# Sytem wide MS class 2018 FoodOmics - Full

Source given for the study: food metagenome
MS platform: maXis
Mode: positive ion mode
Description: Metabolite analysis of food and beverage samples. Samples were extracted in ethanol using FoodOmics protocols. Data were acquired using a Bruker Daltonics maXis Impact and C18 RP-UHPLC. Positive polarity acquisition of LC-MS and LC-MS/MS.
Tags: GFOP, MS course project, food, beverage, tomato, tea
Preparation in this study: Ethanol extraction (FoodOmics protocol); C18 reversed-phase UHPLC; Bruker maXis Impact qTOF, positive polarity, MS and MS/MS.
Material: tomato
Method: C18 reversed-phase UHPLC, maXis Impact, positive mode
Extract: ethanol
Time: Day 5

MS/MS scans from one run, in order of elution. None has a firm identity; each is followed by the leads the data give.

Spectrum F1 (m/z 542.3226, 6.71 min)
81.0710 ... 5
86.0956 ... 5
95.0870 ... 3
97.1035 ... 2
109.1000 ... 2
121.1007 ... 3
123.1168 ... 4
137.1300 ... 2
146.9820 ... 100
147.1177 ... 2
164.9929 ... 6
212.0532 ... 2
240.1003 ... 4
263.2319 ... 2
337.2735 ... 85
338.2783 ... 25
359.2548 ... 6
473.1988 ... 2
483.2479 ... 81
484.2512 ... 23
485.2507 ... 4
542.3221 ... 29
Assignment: Likely formula C26H50NO7P ([M+Na]+, ion C26H50NNaO7P+). Likely class: Glycerophospholipids.
Assigned peaks: 542.3221: C26H50NNaO7P+ precursor; 483.2479: C23H41NaO7P+ (C3H9N lost); 359.2548: C21H36NaO3+ (C5H14NO4P lost); 337.2735: C21H37O3+; 164.9929: C2H7NaO5P+; 146.9820: C2H5NaO4P+; 86.0956: C5H12N+

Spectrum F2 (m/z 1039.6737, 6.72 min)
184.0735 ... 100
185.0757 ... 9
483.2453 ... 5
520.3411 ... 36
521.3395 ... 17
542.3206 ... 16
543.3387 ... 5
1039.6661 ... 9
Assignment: Best ion formula, uncertain: C52H101N2O14P2+.
Assigned peaks: 1039.6661: C52H101N2O14P2+ precursor; 184.0735: C5H15NO4P+

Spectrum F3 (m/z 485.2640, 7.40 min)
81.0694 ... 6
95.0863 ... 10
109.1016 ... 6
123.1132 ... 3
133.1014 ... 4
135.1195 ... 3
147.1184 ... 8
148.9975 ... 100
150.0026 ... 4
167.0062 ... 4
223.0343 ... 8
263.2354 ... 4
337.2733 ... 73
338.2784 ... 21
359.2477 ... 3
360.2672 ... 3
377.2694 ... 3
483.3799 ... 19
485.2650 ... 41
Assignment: Tentatively CCCCCC=CCC=CCCCCCCCC(=O)OCC(O)COP(=O)(O)OCC or a related isomer (C23H43O7P, [M+Na]+). Likely class: Glycerophospholipids.
Structure candidates for C23H43O7P [M+Na]+, most likely first: CCCCCC=CCC=CCCCCCCCC(=O)OCC(O)COP(=O)(O)OCC: 35%; CCCCCC=CCC=CCCCCCCCC(=O)OCC(O)COP(=O)(OC)OC (in silico): 7%; not listed: 58%
Assigned peaks: 485.2650: C23H43NaO7P+ precursor; 337.2733: C21H37O3+ (C2H6NaO4P lost); 263.2354: C16H32NaO+; 223.0343: C5H13NaO6P+; 148.9975: C2H7NaO4P+; 109.1016: C8H13+; 95.0863: C7H11+; 81.0694: C6H9+

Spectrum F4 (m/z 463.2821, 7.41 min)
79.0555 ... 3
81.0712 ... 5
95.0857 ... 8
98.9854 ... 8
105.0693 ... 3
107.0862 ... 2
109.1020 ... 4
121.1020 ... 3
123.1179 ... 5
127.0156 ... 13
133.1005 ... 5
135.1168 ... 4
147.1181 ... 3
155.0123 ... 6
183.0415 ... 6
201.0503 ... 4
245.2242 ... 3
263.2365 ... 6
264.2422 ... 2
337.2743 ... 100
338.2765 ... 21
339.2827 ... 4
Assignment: Tentatively CCCCCC=CCC=CCCCCCCCC(=O)OCC(O)COP(=O)(O)OCC or a related isomer (C23H43O7P, [M+H]+). Likely class: Glycerophospholipids.
Structure candidates for C23H43O7P [M+H]+, most likely first: CCCCCC=CCC=CCCCCCCCC(=O)OCC(O)COP(=O)(O)OCC: 41%; CCCCCC=CCC=CCCCCCCCC(=O)OC(CO)COP(=O)(O)OCC (in silico): 5%; not listed: 54%
Assigned peaks: 337.2743: C21H37O3+ (C2H7O4P lost); 263.2365: C18H31O+; 183.0415: C5H12O5P+; 135.1168: C10H15+; 133.1005: C10H13+; 127.0156: C2H8O4P+; 95.0857: C7H11+

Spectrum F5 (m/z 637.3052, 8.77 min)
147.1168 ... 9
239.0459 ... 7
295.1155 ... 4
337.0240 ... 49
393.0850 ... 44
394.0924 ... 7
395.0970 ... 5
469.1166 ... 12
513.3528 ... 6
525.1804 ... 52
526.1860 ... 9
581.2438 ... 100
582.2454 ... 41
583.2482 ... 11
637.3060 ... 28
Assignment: Best ion formula, uncertain: C33H51O8P2+.
Structure candidates for C33H50O8P2 [M+H]+, most likely first: CC(C)(C)c1ccc(OP2(=O)OCC3(CO2)COP(=O)(Oc2ccc(C(C)(C)C)cc2C(C)(C)C)OC3)c(C(C)(C)C)c1: 47%; not listed: 53%
Assigned peaks: 637.3060: C33H51O8P2+ precursor; 581.2438: C29H43O8P2+ (C4H8 lost); 525.1804: C25H35O8P2+ (C8H16 lost); 469.1166: C21H27O8P2+ (C12H24 lost); 337.0240: C11H15O8P2+; 147.1168: C11H15+

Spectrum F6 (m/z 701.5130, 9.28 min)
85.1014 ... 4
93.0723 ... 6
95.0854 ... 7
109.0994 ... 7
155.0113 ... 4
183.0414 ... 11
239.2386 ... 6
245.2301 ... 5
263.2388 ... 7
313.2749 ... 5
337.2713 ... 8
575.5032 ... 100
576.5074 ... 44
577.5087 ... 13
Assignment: Tentatively 1-palmitoyl-2-linoleoyl-glycero-3-phosphoethanol, CCCCCC=CCC=CCCCCCCCC(=O)OC(COC(=O)CCCCCCCCCCCCCCC)COP(=O)(O)OCC or a related isomer (C39H73O8P, [M+H]+). Likely class: Glycerophospholipids.
Structure candidates for C39H73O8P [M+H]+, most likely first: 1-palmitoyl-2-linoleoyl-glycero-3-phosphoethanol, CCCCCC=CCC=CCCCCCCCC(=O)OC(COC(=O)CCCCCCCCCCCCCCC)COP(=O)(O)OCC: 55%; CCCCCC=CCC=CCCCCCCCC(=O)OCC(COP(=O)(O)OCC)OC(=O)CCCCCCCCCCCCCCC: 13%; CCCCCC=CCC=CCCCCCCCC(=O)OC(COC(=O)C(C)CCCCCCCCCCCCC)COP(=O)(O)OCC: 3%; not listed: 29%
Assigned peaks: 575.5032: C37H67O4+ (C2H7O4P lost); 313.2749: C19H37O3+; 183.0414: C5H12O5P+; 155.0113: C3H8O5P+; 95.0854: C7H11+; 85.1014: C6H13+

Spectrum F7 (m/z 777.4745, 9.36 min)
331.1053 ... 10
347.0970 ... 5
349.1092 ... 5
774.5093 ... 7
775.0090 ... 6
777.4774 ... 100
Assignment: Best ion formula, uncertain: C41H70NaO12+. A better scan would help confirm this.

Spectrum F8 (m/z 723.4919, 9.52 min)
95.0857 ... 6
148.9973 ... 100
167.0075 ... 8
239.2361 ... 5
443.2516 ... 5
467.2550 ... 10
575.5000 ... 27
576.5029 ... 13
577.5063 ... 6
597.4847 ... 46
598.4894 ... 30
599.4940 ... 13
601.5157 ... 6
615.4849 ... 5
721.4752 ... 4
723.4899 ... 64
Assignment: Tentatively CCCCCC=CCC=CCCCCCCCC(=O)OCC(COP(=O)(O)OCC)OC(=O)CCCCCCCCCCCCCCC or a related isomer (C39H73O8P, [M+Na]+).
Structure candidates for C39H73O8P [M+Na]+, most likely first: 1-palmitoyl-2-linoleoyl-glycero-3-phosphoethanol, CCCCCC=CCC=CCCCCCCCC(=O)OC(COC(=O)CCCCCCCCCCCCCCC)COP(=O)(O)OCC: 30%; CCCCCC=CCC=CCCCCCCCC(=O)OCC(COP(=O)(O)OCC)OC(=O)CCCCCCCCCCCCCCC: 20%; CCCCCC=CCC=CCCCCCCCC(=O)OC(COC(=O)C(C)CCCCCCCCCCCCC)COP(=O)(O)OCC: 4%; not listed: 46%
Assigned peaks: 723.4899: C39H73NaO8P+ precursor; 601.5157: C37H70NaO4+ (C2H3O4P lost); 575.5000: C35H68NaO4+ (C4H5O4P lost); 467.2550: C23H41NaO6P+; 239.2361: C16H31O+; 167.0075: C2H9NaO5P+; 148.9973: C2H7NaO4P+; 95.0857: C7H11+

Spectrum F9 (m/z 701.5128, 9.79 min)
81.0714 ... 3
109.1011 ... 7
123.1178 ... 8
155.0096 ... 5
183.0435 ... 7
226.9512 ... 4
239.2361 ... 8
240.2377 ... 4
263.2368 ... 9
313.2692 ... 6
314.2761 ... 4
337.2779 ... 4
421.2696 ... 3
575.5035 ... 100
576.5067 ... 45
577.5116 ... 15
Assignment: Tentatively 1-palmitoyl-2-linoleoyl-glycero-3-phosphoethanol, CCCCCC=CCC=CCCCCCCCC(=O)OC(COC(=O)CCCCCCCCCCCCCCC)COP(=O)(O)OCC or a related isomer (C39H73O8P, [M+H]+). Likely class: Glycerophospholipids.
Structure candidates for C39H73O8P [M+H]+, most likely first: 1-palmitoyl-2-linoleoyl-glycero-3-phosphoethanol, CCCCCC=CCC=CCCCCCCCC(=O)OC(COC(=O)CCCCCCCCCCCCCCC)COP(=O)(O)OCC: 55%; CCCCCC=CCC=CCCCCCCCC(=O)OCC(COP(=O)(O)OCC)OC(=O)CCCCCCCCCCCCCCC: 13%; CCCCCC=CCC=CCCCCCCCC(=O)OC(COC(=O)C(C)CCCCCCCCCCCCC)COP(=O)(O)OCC: 3%; not listed: 29%
Assigned peaks: 575.5035: C37H67O4+ (C2H7O4P lost); 263.2368: C18H31O+; 239.2361: C16H31O+; 183.0435: C12H7O2+; 155.0096: C3H8O5P+; 123.1178: C9H15+; 109.1011: C8H13+

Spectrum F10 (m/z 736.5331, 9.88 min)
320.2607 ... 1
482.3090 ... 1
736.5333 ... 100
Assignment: A weak lead: HexCer 34:2;O3, C40H75NO9, [M+Na]+. This ion alone may not settle the call.
Assigned peaks: 736.5333: C40H75NNaO9+ precursor; 482.3090: C24H45NNaO7+

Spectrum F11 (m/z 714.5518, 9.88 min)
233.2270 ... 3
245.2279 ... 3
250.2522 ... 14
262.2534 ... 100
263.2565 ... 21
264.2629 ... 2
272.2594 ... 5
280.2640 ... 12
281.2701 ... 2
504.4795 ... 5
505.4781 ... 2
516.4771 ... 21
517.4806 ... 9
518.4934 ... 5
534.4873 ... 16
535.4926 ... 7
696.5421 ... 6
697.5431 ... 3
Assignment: A weak lead: HexCer 34:2;O3, C40H75NO9, [M+H]+.
Assigned peaks: 696.5421: C40H74NO8+ (H2O lost); 534.4873: C34H64NO3+ (C6H12O6 lost); 518.4934: C34H64NO2+ (C6H12O7 lost); 516.4771: C34H62NO2+ (C6H14O7 lost); 280.2640: C18H34NO+; 272.2594: C16H34NO2+; 262.2534: C18H32N+; 250.2522: C17H32N+

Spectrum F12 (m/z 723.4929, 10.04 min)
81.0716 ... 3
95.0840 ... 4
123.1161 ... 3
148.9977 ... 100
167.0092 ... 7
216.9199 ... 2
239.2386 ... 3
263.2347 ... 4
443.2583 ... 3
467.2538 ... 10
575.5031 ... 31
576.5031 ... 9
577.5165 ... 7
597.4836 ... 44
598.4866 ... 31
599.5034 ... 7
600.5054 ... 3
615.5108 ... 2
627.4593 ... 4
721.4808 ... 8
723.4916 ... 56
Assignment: Tentatively CCCCCC=CCC=CCCCCCCCC(=O)OCC(COP(=O)(O)OCC)OC(=O)CCCCCCCCCCCCCCC or a related isomer (C39H73O8P, [M+Na]+). Likely class: Glycerophospholipids.
Structure candidates for C39H73O8P [M+Na]+, most likely first: 1-palmitoyl-2-linoleoyl-glycero-3-phosphoethanol, CCCCCC=CCC=CCCCCCCCC(=O)OC(COC(=O)CCCCCCCCCCCCCCC)COP(=O)(O)OCC: 30%; CCCCCC=CCC=CCCCCCCCC(=O)OCC(COP(=O)(O)OCC)OC(=O)CCCCCCCCCCCCCCC: 20%; CCCCCC=CCC=CCCCCCCCC(=O)OC(COC(=O)C(C)CCCCCCCCCCCCC)COP(=O)(O)OCC: 4%; not listed: 46%
Assigned peaks: 723.4916: C39H73NaO8P+ precursor; 577.5165: C35H70NaO4+ (C4H3O4P lost); 467.2538: C23H41NaO6P+; 148.9977: C2H7NaO4P+

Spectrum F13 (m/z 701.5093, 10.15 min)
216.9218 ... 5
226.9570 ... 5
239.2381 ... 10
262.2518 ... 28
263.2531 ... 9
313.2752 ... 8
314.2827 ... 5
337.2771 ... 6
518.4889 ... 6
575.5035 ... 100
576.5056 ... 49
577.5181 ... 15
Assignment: Tentatively 1-palmitoyl-2-linoleoyl-glycero-3-phosphoethanol, CCCCCC=CCC=CCCCCCCCC(=O)OC(COC(=O)CCCCCCCCCCCCCCC)COP(=O)(O)OCC or a related isomer (C39H73O8P, [M+H]+). Likely class: Glycerophospholipids.
Structure candidates for C39H73O8P [M+H]+, most likely first: 1-palmitoyl-2-linoleoyl-glycero-3-phosphoethanol, CCCCCC=CCC=CCCCCCCCC(=O)OC(COC(=O)CCCCCCCCCCCCCCC)COP(=O)(O)OCC: 53%; CCCCCC=CCC=CCCCCCCCC(=O)OCC(COP(=O)(O)OCC)OC(=O)CCCCCCCCCCCCCCC: 13%; CCCCCC=CCC=CCCCCCCCC(=O)OC(COC(=O)C(C)CCCCCCCCCCCCC)COP(=O)(O)OCC: 3%; not listed: 31%
Assigned peaks: 577.5181: C37H69O4+ (C2H5O4P lost); 575.5035: C37H67O4+ (C2H7O4P lost)

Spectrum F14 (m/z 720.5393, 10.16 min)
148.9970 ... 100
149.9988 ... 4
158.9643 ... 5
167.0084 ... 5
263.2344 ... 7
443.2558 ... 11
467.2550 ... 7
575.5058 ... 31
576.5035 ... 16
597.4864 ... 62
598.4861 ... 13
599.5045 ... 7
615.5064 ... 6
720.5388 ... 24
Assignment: Ion formula C40H75NNaO8+; adduct and structure open. This ion alone may not settle the call.

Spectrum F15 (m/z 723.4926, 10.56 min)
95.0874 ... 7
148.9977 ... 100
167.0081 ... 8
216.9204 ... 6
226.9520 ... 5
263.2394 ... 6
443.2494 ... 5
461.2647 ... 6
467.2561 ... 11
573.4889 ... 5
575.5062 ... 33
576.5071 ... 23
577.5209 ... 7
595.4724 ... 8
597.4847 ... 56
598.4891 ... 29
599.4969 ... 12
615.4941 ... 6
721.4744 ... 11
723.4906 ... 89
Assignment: Tentatively CCCCCC=CCC=CCCCCCCCC(=O)OCC(COP(=O)(O)OCC)OC(=O)CCCCCCCCCCCCCCC or a related isomer (C39H73O8P, [M+Na]+). Likely class: Glycerophospholipids.
Structure candidates for C39H73O8P [M+Na]+, most likely first: 1-palmitoyl-2-linoleoyl-glycero-3-phosphoethanol, CCCCCC=CCC=CCCCCCCCC(=O)OC(COC(=O)CCCCCCCCCCCCCCC)COP(=O)(O)OCC: 30%; CCCCCC=CCC=CCCCCCCCC(=O)OCC(COP(=O)(O)OCC)OC(=O)CCCCCCCCCCCCCCC: 20%; CCCCCC=CCC=CCCCCCCCC(=O)OC(COC(=O)C(C)CCCCCCCCCCCCC)COP(=O)(O)OCC: 4%; not listed: 46%
Assigned peaks: 723.4906: C39H73NaO8P+ precursor; 577.5209: C37H69O4+ (C2H4NaO4P lost); 573.4889: C37H65O4+ (C2H8NaO4P lost); 461.2647: C21H43NaO7P+; 167.0081: C2H9NaO5P+; 148.9977: C2H7NaO4P+
